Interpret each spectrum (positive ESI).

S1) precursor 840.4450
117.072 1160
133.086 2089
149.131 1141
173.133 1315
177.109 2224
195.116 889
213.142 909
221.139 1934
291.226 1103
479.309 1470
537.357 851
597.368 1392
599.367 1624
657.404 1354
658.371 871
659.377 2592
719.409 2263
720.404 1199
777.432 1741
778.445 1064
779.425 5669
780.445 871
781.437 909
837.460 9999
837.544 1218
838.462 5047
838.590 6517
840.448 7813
Best ion formula, uncertain: C41H68NaO16+. What was isolated is the M+1 isotope of that ion. Observed at 6.7 min.

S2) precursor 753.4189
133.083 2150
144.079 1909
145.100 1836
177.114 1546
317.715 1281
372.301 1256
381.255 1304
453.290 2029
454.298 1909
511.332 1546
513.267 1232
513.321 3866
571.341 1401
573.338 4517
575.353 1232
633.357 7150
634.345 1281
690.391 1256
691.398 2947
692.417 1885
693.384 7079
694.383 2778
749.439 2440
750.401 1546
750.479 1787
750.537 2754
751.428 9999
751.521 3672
Low-mass fragments fit 145.100 C11H13+. Observed at 6.7 min.

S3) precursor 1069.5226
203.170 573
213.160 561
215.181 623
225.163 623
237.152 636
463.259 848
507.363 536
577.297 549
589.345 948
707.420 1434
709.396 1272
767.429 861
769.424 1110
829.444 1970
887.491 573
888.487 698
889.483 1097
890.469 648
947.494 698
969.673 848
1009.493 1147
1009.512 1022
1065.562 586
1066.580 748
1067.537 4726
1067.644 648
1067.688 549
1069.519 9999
Best ion formula, uncertain: C51H82NaO22+. This scan alone may not settle the call. Observed at 6.7 min.

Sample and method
Organism: Homo sapiens
Instrument: maXis impact HD
Study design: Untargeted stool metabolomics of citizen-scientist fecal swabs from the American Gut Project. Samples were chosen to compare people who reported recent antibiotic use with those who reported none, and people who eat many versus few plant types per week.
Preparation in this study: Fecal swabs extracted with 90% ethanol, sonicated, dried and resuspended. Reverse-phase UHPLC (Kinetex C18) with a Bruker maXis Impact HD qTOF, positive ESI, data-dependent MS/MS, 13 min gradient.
Material: stool (fecal swab)
Extract: 90% ethanol-water
Method: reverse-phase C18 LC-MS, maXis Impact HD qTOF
Dataset: American Gut Phase 1 - Metabolomics
Tags: human, stool, fecal, metabolome
Repository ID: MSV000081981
